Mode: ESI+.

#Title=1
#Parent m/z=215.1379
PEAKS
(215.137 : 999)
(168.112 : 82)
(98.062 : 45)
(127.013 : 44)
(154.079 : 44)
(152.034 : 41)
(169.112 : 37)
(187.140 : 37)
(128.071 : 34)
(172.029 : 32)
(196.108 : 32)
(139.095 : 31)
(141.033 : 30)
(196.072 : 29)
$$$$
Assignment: Ion formula probably C10H19N2O3+. A better scan would help confirm this. RT = 0.6 min

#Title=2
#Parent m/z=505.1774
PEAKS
(137.044 : 999)
(252.106 : 124) (C9H18NO7+)
(136.059 : 119) (C4H10NO4+)
(138.047 : 104)
(253.089 : 93)
(254.095 : 71)
(110.033 : 31)
$$$$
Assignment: Ion formula probably C20H25N8O8+. Confidence 0.70. RT = 0.6 min.
Candidates for C10H12N4O4 [2M+H]+, with the chance of each: Deoxyinosine, O=c1[nH]cnc2c1ncn2C1CC(O)C(CO)O1 0.30 | none of these 0.70

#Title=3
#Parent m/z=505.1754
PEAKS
(137.045 : 999) (C5H5N4O+)
(136.061 : 146) (C5H6N5+)
(252.111 : 114) (C15H14N3O+)
(253.094 : 50) (C15H13N2O2+)
(138.050 : 34)
$$$$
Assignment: Ion formula probably C20H25N8O8+. Confidence 0.70. RT = 0.6 min.
Candidates for C10H12N4O4 [2M+H]+, with the chance of each: Deoxyinosine, O=c1[nH]cnc2c1ncn2C1CC(O)C(CO)O1 0.30 | none of these 0.70

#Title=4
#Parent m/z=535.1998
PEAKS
(152.055 : 999) (C5H6N5O+)
(268.103 : 201)
(153.056 : 146)
(137.044 : 66)
(253.055 : 45) (C9H9N4O5+)
(270.097 : 40) (C13H12N5O2+)
(275.064 : 35)
(356.036 : 35)
(369.128 : 35)
(135.023 : 34)
(269.109 : 34)
(306.054 : 34)
(404.095 : 34)
(329.022 : 31)
$$$$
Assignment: Ion formula probably C20H27N10O8+. Another ion of the same compound would help confirm this. Confidence 0.58. RT = 0.6 min

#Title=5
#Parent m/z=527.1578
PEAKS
(275.075 : 999)
(159.025 : 438)
(276.076 : 145)
(137.043 : 120)
(152.055 : 49) (C5H6N5O+)
(253.078 : 42)
(205.008 : 35)
(339.136 : 31)
$$$$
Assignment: Composition C20H24N8NaO8+; not identified further. A better scan would help confirm this. Confidence 0.92. RT = 0.7 min

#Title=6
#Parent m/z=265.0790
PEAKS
(152.055 : 999) (C4H10NO5+)
(265.075 : 282) (precursor)
(120.082 : 123)
(164.128 : 91)
(107.070 : 88) (C4H11O3+)
(182.082 : 88)
(166.087 : 76)
(118.917 : 71)
(135.023 : 68)
(254.062 : 62)
$$$$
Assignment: Ion C10H14N2NaO5+, likely [M+Na]+ of C10H14N2O5; structure open. Another ion of the same compound would help confirm this. Confidence 0.87. RT = 0.7 min

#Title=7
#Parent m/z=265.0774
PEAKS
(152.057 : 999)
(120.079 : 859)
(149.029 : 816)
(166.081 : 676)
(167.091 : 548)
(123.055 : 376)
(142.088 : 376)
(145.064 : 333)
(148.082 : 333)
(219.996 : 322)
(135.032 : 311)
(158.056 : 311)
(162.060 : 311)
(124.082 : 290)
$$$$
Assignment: Low-mass fragments fit 123.055 C6H7N2O+. RT = 0.7 min

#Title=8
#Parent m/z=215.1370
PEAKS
(116.069 : 999) (C5H10NO2+ (C5H9NO lost))
(215.136 : 647) (precursor)
(168.114 : 141)
(117.072 : 110)
(196.108 : 103)
(154.996 : 84)
(132.045 : 82)
(133.079 : 80)
(174.092 : 73)
(118.077 : 66)
(83.084 : 63) (C6H11+)
(186.924 : 61)
(178.055 : 59)
(191.025 : 59)
$$$$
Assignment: Ion C10H19N2O3+, likely [M+H]+ of C10H18N2O3; structure open. Likely class: Carboxylic acids and derivatives. A better scan would help confirm this. Confidence 0.89. RT = 0.8 min

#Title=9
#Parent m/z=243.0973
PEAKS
(127.049 : 999) (C5H7N2O2+)
(120.080 : 441) (C8H10N+)
(117.054 : 312) (C5H9O3+)
(166.086 : 156) (C9H12NO2+ (CH3NO3 lost))
(243.097 : 126) (precursor)
(131.048 : 103) (C9H7O+)
(118.057 : 64)
(138.067 : 56)
(112.036 : 55)
(121.082 : 55)
(128.050 : 53)
(201.200 : 48)
(203.057 : 41)
(150.077 : 36)
$$$$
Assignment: Ion C10H15N2O5+, likely [M+H]+ of C10H14N2O5; structure open. A better scan would help confirm this. Confidence 0.92. RT = 0.8 min.
Candidates for C10H14N2O5 [M+H]+, with the chance of each: Thymidine, Cc1cn(C2CC(O)C(CO)O2)c(=O)[nH]c1=O 0.27 | none of these 0.73

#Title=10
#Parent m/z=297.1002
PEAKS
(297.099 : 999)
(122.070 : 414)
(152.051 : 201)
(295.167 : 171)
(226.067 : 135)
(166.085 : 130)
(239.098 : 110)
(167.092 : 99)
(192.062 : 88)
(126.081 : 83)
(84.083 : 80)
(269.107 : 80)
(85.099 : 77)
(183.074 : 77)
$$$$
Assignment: Low-mass fragments fit 122.070 C6H8N3+. RT = 0.8 min

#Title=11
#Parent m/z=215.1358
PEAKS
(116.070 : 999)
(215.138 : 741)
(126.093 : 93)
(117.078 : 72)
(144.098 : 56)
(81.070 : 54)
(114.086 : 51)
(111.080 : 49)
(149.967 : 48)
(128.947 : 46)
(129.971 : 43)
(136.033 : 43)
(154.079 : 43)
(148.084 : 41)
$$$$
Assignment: No annotation. RT = 0.8 min

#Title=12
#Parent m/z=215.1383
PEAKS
(116.069 : 999) (C5H10NO2+ (C5H9NO lost))
(215.137 : 769) (precursor)
(211.857 : 36)
(197.156 : 32)
(196.993 : 31)
$$$$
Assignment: Ion C10H19N2O3+, likely [M+H]+ of C10H18N2O3; structure open. Confidence 0.74. RT = 0.8 min.
Candidates for C10H18N2O3 [M+H]+, with the chance of each: Valylproline, CC(C)C(N)C(=O)N1CCCC1C(=O)O 0.30 | none of these 0.70

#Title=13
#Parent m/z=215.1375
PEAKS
(116.069 : 999) (C5H10NO2+ (C5H9NO lost))
(215.137 : 877) (precursor)
(144.102 : 58)
$$$$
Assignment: Ion C10H19N2O3+, likely [M+H]+ of C10H18N2O3; structure open. A better scan would help confirm this. Confidence 0.88. RT = 0.8 min

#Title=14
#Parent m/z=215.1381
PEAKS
(215.137 : 999) (precursor)
(116.069 : 857) (C5H10NO2+ (C5H9NO lost))
(117.073 : 53)
(116.033 : 31)
(86.094 : 30)
$$$$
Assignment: Ion C10H19N2O3+, likely [M+H]+ of C10H18N2O3; structure open. A better scan would help confirm this. Confidence 0.88. RT = 0.9 min

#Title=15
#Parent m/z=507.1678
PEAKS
(265.080 : 999) (C12H13N2O5+)
(120.080 : 129) (C8H10N+)
(182.995 : 110)
(373.084 : 88) (C14H17N2O10+)
(257.081 : 85)
(263.057 : 85)
(361.042 : 82)
(306.099 : 79)
(205.070 : 77)
(296.182 : 77) (C16H26NO4+)
(359.111 : 77)
(194.026 : 71) (C3H9NNaO7+)
(207.005 : 71)
(242.070 : 71)
$$$$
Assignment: Ion formula probably C20H28N4NaO10+. Another ion of the same compound would help confirm this. Confidence 0.72. RT = 0.9 min

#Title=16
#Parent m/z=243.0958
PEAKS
(127.050 : 999) (C5H7N2O2+)
(166.087 : 140)
(117.053 : 108) (C5H9O3+)
(99.040 : 86)
(109.039 : 68) (C5H5N2O+)
(196.105 : 43)
(124.040 : 39)
(187.934 : 38)
(110.061 : 36)
(189.046 : 36)
(233.022 : 35)
(208.088 : 34)
(81.032 : 30)
$$$$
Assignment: Ion C10H15N2O5+, likely [M+H]+ of C10H14N2O5; structure open. A better scan would help confirm this. Confidence 0.86. RT = 0.9 min.
Candidates for C10H14N2O5 [M+H]+, with the chance of each: O=C(O)CCC1NC(=O)C2CC(O)CN2C1=O (in silico) 0.17 | none of these 0.83

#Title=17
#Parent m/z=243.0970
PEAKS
(127.049 : 999) (C5H7N2O2+)
(117.053 : 135)
(128.051 : 134)
(120.079 : 90) (C8H10N+)
(166.084 : 68) (C9H12NO2+ (CH3NO3 lost))
(149.059 : 64) (C9H9O2+ (CH6N2O3 lost))
(141.067 : 51)
(152.006 : 44)
(81.034 : 39)
(167.087 : 39)
(191.024 : 39)
(216.101 : 36)
(84.043 : 34)
$$$$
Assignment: Ion C10H15N2O5+, likely [M+H]+ of C10H14N2O5; structure open. A better scan would help confirm this. Confidence 0.75. RT = 0.9 min

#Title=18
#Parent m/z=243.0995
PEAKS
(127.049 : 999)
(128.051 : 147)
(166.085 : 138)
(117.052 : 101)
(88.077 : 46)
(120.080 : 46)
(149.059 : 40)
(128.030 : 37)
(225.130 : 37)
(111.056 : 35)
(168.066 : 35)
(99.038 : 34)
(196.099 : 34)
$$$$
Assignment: Candidate ion formulas, none certain: C9H16N4O2P+ 0.12. RT = 0.9 min

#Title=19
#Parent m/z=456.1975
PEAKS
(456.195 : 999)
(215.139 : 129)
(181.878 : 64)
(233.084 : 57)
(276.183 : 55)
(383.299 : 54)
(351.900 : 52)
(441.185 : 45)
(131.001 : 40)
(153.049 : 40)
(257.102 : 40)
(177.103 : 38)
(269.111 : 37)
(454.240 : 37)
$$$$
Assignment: Ion formula probably C23H31NNaO7+. RT = 0.9 min

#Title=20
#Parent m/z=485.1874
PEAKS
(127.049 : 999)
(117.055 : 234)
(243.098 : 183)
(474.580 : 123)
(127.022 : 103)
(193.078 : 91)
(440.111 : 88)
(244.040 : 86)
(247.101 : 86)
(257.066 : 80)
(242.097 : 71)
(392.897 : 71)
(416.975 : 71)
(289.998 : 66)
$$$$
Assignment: Candidate ion formulas, none certain: C23H30N2NaO8+ 0.26. Low-mass fragments fit 127.049 C5H7N2O2+. RT = 0.9 min

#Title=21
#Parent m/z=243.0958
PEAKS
(127.049 : 999) (C5H7N2O2+)
(117.056 : 107) (C8H7N+•)
(128.051 : 77)
(160.044 : 33)
$$$$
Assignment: Ion formula probably C10H15N2O5+. A better scan would help confirm this. Confidence 0.55. RT = 1.0 min

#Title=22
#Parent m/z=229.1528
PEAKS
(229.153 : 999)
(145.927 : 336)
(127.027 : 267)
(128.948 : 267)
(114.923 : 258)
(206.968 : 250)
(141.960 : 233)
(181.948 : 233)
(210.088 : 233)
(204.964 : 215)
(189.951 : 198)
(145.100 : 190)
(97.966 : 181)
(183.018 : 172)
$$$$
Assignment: Ion formula probably C11H21N2O3+. A better scan would help confirm this. RT = 1.2 min

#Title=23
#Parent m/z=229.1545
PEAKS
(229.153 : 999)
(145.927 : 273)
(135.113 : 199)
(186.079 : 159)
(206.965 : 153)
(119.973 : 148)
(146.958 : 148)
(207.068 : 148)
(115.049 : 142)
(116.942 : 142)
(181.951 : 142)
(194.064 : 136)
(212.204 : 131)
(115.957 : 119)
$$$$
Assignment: Ion formula probably C11H21N2O3+. A better scan would help confirm this. RT = 1.2 min

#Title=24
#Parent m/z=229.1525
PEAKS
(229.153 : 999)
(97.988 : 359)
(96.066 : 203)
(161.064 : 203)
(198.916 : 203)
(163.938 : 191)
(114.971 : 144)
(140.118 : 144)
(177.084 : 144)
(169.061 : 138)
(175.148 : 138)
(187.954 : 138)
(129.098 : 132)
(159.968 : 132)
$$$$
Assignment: Ion formula probably C11H21N2O3+. A better scan would help confirm this. RT = 1.2 min

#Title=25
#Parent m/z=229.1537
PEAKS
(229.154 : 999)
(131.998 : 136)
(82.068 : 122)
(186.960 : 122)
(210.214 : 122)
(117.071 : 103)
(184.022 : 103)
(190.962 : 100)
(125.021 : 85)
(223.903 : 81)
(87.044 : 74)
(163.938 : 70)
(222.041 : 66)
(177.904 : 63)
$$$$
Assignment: Ion formula probably C11H21N2O3+. A better scan would help confirm this. RT = 1.3 min

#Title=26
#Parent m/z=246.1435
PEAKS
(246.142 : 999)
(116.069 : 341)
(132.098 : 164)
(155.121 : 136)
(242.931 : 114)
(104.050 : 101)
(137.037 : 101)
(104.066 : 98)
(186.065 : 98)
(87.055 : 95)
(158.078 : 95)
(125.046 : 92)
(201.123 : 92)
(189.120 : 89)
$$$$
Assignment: Composition C10H20N3O4+; not identified further. A better scan would help confirm this. RT = 1.5 min

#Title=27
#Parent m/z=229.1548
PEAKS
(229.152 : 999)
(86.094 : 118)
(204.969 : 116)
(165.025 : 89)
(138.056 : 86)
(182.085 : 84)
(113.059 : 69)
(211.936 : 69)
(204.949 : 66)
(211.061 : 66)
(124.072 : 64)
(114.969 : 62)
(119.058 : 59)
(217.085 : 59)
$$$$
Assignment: Composition C11H21N2O3+; not identified further. A better scan would help confirm this. RT = 1.7 min

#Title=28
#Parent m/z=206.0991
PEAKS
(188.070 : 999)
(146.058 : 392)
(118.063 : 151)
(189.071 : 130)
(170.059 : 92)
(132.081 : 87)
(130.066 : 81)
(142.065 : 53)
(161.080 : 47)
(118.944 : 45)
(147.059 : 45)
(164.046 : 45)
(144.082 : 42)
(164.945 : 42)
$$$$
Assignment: [M+H]+ of C11H12N2O2, probably Tryptophan, NC(Cc1c[nH]c2ccccc12)C(=O)O. The selected precursor is its M+1 isotope peak. Confidence 0.72. RT = 1.7 min

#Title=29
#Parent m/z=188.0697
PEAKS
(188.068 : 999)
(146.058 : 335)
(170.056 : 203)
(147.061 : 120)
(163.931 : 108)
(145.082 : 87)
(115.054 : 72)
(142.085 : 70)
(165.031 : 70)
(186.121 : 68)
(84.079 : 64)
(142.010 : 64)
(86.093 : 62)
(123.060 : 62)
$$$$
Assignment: Composition C11H10NO2+; not identified further. RT = 1.7 min

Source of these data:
Organism: Homo sapiens
Instrument: maXis impact HD
Extract: 90% ethanol-water
Method: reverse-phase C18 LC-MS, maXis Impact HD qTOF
Material: stool (fecal swab)
Data set: American Gut Phase 1 - Metabolomics
Repository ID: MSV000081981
